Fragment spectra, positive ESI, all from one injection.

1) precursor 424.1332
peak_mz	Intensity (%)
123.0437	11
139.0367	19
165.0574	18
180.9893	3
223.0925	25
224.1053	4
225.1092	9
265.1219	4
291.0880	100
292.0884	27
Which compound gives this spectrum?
Best ion formula, uncertain: C20H23O10+. The selected precursor is its M+1 isotope peak. Retention 2.0 min.

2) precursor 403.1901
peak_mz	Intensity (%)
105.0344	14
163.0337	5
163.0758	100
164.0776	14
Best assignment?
Best ion formula, uncertain: C21H27N2O6+. Retention 6.2 min.
Peaks: 163.0758 C10H11O2+ | 163.0337 C4H7N2O5+ | 105.0344 C7H5O+

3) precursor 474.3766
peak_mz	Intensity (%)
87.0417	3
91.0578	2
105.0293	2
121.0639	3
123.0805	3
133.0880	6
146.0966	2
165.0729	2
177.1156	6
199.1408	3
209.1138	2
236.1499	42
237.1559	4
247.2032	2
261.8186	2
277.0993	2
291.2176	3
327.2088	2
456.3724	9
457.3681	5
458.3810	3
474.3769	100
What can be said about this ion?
Best ion formula, uncertain: C26H52NO6+. Retention 6.2 min.
Peaks: 474.3769 C26H52NO6+ precursor | 456.3724 C26H50NO5+ (H2O lost) | 291.2176 C15H31O5+ | 247.2032 C17H27O+ | 236.1499 C10H22NO5+ | 146.0966 C10H12N+ | 123.0805 C8H11O+ | 121.0639 C8H9O+

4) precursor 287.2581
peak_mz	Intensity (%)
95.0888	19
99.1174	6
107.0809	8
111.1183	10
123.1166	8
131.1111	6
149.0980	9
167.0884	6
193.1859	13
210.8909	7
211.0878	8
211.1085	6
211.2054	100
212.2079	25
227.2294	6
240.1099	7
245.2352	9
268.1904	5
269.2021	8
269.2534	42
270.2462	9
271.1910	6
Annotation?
Ion C17H35O3+, likely [M+H]+ of C17H34O3; structure open. Retention 7.3 min.
Candidates for C17H34O3 [M+H]+, with the chance of each: 0.37 2-hydroxypropyl tetradecanoate, CCCCCCCCCCCCCC(=O)OCC(C)O | 0.63 other
Peaks: 211.2054 C14H27O+ (C3H8O2 lost) | 123.1166 C9H15+ | 111.1183 C8H15+ | 99.1174 C7H15+

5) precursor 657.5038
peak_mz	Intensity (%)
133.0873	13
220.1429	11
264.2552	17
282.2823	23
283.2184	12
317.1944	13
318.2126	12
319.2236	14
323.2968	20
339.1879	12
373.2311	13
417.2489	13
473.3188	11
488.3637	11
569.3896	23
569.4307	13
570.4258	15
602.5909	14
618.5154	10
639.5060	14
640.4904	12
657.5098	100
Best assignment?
Best ion formula, uncertain: C39H70NaO6+. This ion alone may not settle the call. Retention 9.8 min.

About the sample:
Sample origin: Homo sapiens
Instrument: maXis
Method: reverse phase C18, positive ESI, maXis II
Extract: 80% methanol
Clinical group: deceased
Material: skin swab
Treatment: decomposition of donor body outdoors
Title: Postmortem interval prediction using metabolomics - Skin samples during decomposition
